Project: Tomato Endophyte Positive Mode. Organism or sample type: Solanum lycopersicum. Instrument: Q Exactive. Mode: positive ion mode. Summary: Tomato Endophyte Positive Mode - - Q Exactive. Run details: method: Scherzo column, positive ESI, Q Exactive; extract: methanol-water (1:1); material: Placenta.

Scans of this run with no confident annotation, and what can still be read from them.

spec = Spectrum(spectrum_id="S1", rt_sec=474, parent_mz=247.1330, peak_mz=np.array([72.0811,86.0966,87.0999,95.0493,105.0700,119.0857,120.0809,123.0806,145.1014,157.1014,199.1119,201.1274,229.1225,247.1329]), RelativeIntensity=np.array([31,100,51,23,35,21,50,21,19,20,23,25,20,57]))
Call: Mass differences fit H2O to 229.1225, CH2O2 to 201.1274. Low-mass fragments fit 157.1014 C12H13+, 145.1014 C11H13+, 123.0806 C8H11O+, 119.0857 C9H11+, 105.0700 C8H9+, 95.0493 C6H7O+, 86.0966 C5H12N+, 72.0811 C4H10N+. Possible markers: 86.0966 (leucine or isoleucine immonium). No confident formula. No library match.

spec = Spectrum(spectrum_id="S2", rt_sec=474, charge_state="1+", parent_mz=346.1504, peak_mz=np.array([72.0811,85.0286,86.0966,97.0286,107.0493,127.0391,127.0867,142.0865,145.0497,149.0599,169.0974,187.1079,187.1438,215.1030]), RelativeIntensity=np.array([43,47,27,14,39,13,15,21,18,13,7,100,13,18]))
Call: Ion formula C15H24NO8+; adduct and structure open. Class: Organooxygen compounds. (p = 0.96).
Assigned peaks: 149.0599 = C9H9O2+ (loss of C6H15NO6) | 145.0497 = C6H9O4+ | 127.0391 = C6H7O3+ | 107.0493 = C7H7O+ | 97.0286 = C5H5O2+ | 85.0286 = C4H5O2+

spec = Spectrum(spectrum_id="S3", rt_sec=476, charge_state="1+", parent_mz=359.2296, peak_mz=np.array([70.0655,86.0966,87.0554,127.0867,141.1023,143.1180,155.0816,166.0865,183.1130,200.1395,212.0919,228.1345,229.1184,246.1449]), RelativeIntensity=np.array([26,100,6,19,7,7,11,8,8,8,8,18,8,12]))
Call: Tentatively Leu-Asn-Ile, CCC(C)C(NC(=O)C(CC(N)=O)NC(=O)C(N)CC(C)C)C(=O)O or a related isomer (C16H30N4O5, [M+H]+). (p = 0.51).
Assigned peaks: 246.1449 = C10H20N3O4+ (loss of C6H11NO) | 229.1184 = C10H17N2O4+ (loss of C6H14N2O) | 228.1345 = C10H18N3O3+ (loss of C6H13NO2) | 212.0919 = C10H14NO4+ (loss of C6H17N3O) | 200.1395 = C9H18N3O2+ (loss of C7H13NO3) | 183.1130 = C9H15N2O2+ (loss of C7H16N2O3) | 166.0865 = C9H12NO2+ (loss of C7H19N3O3) | 155.0816 = C7H11N2O2+ | 143.1180 = C7H15N2O+ | 141.1023 = C7H13N2O+ | 127.0867 = C6H11N2O+ | 87.0554 = C3H7N2O+ | 86.0966 = C5H12N+ | 70.0655 = C4H8N+
Ranked candidates for C16H30N4O5 [M+H]+: Leu-Asn-Ile, CCC(C)C(NC(=O)C(CC(N)=O)NC(=O)C(N)CC(C)C)C(=O)O: 0.17 | Ile-Asn-Ile, CCC(C)C(N)C(=O)NC(CC(N)=O)C(=O)NC(C(=O)O)C(C)CC: 0.12 | Ile-Asn-Leu, CCC(C)C(N)C(=O)NC(CC(N)=O)C(=O)NC(CC(C)C)C(=O)O: 0.07 | Leu-Asn-Leu, CC(C)CC(N)C(=O)NC(CC(N)=O)C(=O)NC(CC(C)C)C(=O)O: 0.06 | none of these: 0.58

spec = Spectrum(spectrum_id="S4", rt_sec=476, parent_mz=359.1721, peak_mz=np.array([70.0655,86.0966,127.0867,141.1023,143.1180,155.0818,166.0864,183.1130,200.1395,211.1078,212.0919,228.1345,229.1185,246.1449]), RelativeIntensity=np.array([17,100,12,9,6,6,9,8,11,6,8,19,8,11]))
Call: Tentatively NCC(=O)NC(Cc1c[nH]c2ccccc12)C(=O)N1CCCC1C(=O)O or a related isomer (C18H22N4O4, [M+H]+). Class: Carboxylic acids and derivatives. This scan alone may not settle the call. (p = 0.55).
Assigned peaks: 229.1185 = C10H17N2O4+ (loss of C8H6N2) | 228.1345 = C10H18N3O3+ (loss of C8H5NO) | 212.0919 = C10H14NO4+ (loss of C8H9N3) | 211.1078 = C10H15N2O3+ (loss of C8H8N2O) | 200.1395 = C9H18N3O2+ (loss of C9H5NO2) | 183.1130 = C9H15N2O2+ (loss of C9H8N2O2) | 166.0864 = C9H12NO2+ (loss of C9H11N3O2) | 155.0818 = C7H11N2O2+ | 143.1180 = C7H15N2O+ | 141.1023 = C7H13N2O+ | 127.0867 = C6H11N2O+ | 86.0966 = C5H12N+ | 70.0655 = C4H8N+
Ranked candidates for C18H22N4O4 [M+H]+: NCC(=O)NC(Cc1c[nH]c2ccccc12)C(=O)N1CCCC1C(=O)O: 0.55 | none of these: 0.45

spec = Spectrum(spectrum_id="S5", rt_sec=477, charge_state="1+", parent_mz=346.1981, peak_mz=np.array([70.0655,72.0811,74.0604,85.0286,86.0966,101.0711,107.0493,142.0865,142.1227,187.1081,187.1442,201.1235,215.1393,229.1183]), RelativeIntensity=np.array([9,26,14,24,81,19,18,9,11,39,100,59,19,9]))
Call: Ion C15H28N3O6+, likely [M+H]+ of C15H27N3O6; structure open. This scan alone may not settle the call. (p = 0.79).
Assigned peaks: 229.1183 = C10H17N2O4+ (loss of C5H11NO2) | 215.1393 = C10H19N2O3+ (loss of C5H9NO3) | 201.1235 = C9H17N2O3+ (loss of C6H11NO3) | 187.1442 = C9H19N2O2+ (loss of C6H9NO4) | 187.1081 = C8H15N2O3+ (loss of C7H13NO3) | 142.1227 = C8H16NO+ | 142.0865 = C7H12NO2+ | 107.0493 = C7H7O+ | 101.0711 = C4H9N2O+ | 86.0966 = C5H12N+ | 85.0286 = C4H5O2+ | 74.0604 = C3H8NO+ | 72.0811 = C4H10N+ | 70.0655 = C4H8N+

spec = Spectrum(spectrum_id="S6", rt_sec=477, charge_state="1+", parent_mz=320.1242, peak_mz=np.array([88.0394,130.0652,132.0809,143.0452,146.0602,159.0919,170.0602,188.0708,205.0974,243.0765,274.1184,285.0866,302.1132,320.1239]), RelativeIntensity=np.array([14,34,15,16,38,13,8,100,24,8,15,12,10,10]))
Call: Tentatively aspartyltryptophan, NC(CC(=O)O)C(=O)NC(Cc1c[nH]c2ccccc12)C(=O)O or a related isomer (C15H17N3O5, [M+H]+). Class: Carboxylic acids and derivatives. (p = 0.55).
Assigned peaks: 320.1239 = precursor | 302.1132 = C15H16N3O4+ (loss of H2O) | 285.0866 = C15H13N2O4+ (loss of H2O + NH3) | 274.1184 = C14H16N3O3+ (loss of CH2O2) | 243.0765 = C13H11N2O3+ (loss of C2H7NO2) | 205.0974 = C11H13N2O2+ (loss of C4H5NO3) | 188.0708 = C11H10NO2+ (loss of C4H8N2O3) | 170.0602 = C11H8NO+ (loss of C4H10N2O4) | 159.0919 = C10H11N2+ (loss of C5H7NO5) | 146.0602 = C9H8NO+ (loss of C6H10N2O4) | 143.0452 = C5H7N2O3+ (loss of C10H11NO2) | 132.0809 = C9H10N+ (loss of C6H8N2O5) | 130.0652 = C9H8N+ (loss of C6H10N2O5) | 88.0394 = C3H6NO2+
Ranked candidates for C15H17N3O5 [M+H]+: aspartyltryptophan, NC(CC(=O)O)C(=O)NC(Cc1c[nH]c2ccccc12)C(=O)O: 0.55 | NC(CC(=O)NC(Cc1c[nH]c2ccccc12)C(=O)O)C(=O)O: 0.04 | none of these: 0.41

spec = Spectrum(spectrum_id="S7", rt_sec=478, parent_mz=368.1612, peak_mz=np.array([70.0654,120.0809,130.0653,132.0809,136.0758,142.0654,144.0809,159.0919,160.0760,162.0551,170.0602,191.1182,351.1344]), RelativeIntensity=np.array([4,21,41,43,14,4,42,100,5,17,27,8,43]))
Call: [M+H]+ of C20H21N3O4; probably Tryptophyltyrosine, NC(Cc1c[nH]c2ccccc12)C(=O)NC(Cc1ccc(O)cc1)C(=O)O or a near isomer. Class: Carboxylic acids and derivatives. (p = 0.71).
Assigned peaks: 351.1344 = C20H19N2O4+ (loss of NH3) | 191.1182 = C11H15N2O+ (loss of C9H7NO3) | 170.0602 = C11H8NO+ (loss of C9H14N2O3) | 162.0551 = C9H8NO2+ | 160.0760 = C10H10NO+ | 159.0919 = C10H11N2+ | 144.0809 = C10H10N+ | 136.0758 = C8H10NO+ | 132.0809 = C9H10N+ | 130.0653 = C9H8N+ | 120.0809 = C8H10N+
Ranked candidates for C20H21N3O4 [M+H]+: Tryptophyltyrosine, NC(Cc1c[nH]c2ccccc12)C(=O)NC(Cc1ccc(O)cc1)C(=O)O: 0.71 | YW dipeptide, NC(Cc1ccc(O)cc1)C(=O)NC(Cc1c[nH]c2ccccc12)C(=O)O: 0.04 | none of these: 0.25

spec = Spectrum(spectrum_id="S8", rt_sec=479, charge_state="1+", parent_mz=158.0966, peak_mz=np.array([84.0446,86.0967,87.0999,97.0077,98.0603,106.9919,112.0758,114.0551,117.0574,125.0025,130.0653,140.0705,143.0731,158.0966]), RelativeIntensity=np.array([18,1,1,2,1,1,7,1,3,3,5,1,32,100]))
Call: Tentative composition C11H12N+. (p = 0.65).
Assigned peaks: 158.0966 = precursor | 143.0731 = C10H9N+• | 130.0653 = C9H8N+ (loss of C2H4)
